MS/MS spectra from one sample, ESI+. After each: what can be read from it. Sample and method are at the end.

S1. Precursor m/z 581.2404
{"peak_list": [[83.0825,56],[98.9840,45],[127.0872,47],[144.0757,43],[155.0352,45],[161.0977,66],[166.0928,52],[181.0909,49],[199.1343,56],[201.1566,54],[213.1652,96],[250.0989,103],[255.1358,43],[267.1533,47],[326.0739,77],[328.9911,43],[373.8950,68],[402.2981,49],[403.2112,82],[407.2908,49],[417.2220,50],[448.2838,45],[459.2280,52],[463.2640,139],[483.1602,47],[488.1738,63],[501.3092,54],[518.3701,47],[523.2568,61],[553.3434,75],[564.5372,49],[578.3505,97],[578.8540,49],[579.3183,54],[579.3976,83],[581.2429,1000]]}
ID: Tentative composition C33H35FN2NaO5+. This scan alone may not settle the call. It comes off at 5.3 min.

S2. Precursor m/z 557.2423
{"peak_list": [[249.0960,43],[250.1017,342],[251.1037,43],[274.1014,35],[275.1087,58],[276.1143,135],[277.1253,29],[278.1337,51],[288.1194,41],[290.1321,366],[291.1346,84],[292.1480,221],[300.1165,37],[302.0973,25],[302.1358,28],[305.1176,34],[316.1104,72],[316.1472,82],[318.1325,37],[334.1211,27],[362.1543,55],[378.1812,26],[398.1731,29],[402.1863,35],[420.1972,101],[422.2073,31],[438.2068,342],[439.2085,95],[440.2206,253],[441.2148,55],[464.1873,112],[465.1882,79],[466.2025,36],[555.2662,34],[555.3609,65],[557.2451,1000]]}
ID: Ion C33H34FN2O5+, likely [M+H]+ of C33H33FN2O5; structure open. It comes off at 5.3 min.
Chance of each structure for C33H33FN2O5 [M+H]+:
- CC(C)c1c(C(=O)Nc2ccccc2)c(-c2ccccc2)c(-c2ccc(F)cc2)n1CCC(O)CC(=O)CC(=O)O (0.30)
- other (0.70)

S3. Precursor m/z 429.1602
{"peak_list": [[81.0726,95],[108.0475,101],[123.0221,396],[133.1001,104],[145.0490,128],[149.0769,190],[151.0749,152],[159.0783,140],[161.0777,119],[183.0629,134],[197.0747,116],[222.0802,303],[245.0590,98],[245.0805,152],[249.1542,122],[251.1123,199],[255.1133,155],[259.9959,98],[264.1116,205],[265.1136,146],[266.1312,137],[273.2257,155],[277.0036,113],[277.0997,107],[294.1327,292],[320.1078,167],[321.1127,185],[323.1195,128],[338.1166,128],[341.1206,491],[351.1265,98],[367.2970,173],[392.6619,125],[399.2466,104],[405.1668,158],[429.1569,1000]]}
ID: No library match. No confident formula. Small ions: 133.1001 C10H13+. It comes off at 5.4 min.

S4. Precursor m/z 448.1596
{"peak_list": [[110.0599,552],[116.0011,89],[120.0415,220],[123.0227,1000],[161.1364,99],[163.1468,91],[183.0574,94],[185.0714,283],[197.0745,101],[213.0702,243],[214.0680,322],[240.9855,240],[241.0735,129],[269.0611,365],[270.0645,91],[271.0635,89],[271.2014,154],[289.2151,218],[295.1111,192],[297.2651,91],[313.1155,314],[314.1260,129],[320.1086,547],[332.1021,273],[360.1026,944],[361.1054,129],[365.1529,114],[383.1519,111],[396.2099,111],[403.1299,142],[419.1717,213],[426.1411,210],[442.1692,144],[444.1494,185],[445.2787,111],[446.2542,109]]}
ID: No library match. No confident formula. Small ions: 163.1468 C12H19+, 110.0599 C6H8NO+. It comes off at 5.4 min.

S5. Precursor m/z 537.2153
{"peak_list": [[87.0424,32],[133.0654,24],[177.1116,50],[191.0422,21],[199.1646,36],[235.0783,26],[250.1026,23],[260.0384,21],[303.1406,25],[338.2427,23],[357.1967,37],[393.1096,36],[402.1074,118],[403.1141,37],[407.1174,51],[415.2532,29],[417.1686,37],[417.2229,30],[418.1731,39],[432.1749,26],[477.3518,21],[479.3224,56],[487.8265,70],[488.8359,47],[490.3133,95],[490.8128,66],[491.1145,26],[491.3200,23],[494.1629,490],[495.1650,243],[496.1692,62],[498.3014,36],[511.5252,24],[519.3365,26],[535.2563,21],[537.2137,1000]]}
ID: Tentative composition C31H31FN2NaO4+. This ion alone may not settle the call. It comes off at 5.8 min.

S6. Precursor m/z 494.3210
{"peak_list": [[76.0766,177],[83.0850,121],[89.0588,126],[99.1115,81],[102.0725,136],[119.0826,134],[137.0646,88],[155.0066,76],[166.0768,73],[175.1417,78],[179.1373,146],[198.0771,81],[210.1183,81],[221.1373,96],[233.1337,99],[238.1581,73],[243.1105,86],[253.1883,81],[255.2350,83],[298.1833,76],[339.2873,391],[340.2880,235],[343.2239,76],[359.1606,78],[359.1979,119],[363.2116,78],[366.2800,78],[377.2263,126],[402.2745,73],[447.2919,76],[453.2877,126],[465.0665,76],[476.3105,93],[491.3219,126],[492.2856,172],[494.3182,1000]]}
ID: Tentative composition C24H49NO7P+. This scan alone may not settle the call. It comes off at 6.1 min.

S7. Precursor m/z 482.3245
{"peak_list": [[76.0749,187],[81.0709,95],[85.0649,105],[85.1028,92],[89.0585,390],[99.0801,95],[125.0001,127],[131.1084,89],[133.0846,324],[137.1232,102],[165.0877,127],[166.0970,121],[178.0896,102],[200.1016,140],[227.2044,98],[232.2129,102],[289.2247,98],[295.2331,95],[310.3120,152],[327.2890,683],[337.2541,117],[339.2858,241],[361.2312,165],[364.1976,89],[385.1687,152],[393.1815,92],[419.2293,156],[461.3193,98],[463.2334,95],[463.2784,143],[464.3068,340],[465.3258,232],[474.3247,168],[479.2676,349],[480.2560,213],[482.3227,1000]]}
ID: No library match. No confident formula. Small ions: 99.0801 C6H11O+, 89.0585 C4H9O2+, 85.0649 C5H9O+, 76.0749 C3H10NO+. Often a marker: 89.0585 (polyethylene glycol unit); isomers are possible. It comes off at 6.1 min.

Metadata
Organism or sample type: Homo sapiens
Mass spectrometer: maXis impact HD
Method: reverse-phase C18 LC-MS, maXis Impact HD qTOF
Material: stool (fecal swab)
Extract: 90% ethanol-water
Title: American Gut Phase 1 - Metabolomics
